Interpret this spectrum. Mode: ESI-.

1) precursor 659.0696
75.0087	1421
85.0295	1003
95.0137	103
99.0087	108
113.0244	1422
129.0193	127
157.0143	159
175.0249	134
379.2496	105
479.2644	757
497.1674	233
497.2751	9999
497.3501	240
Fragments with one fitting formula: 113.0244 C5H5O3-, 85.0295 C4H5O2-, 75.0087 C2H3O3-.
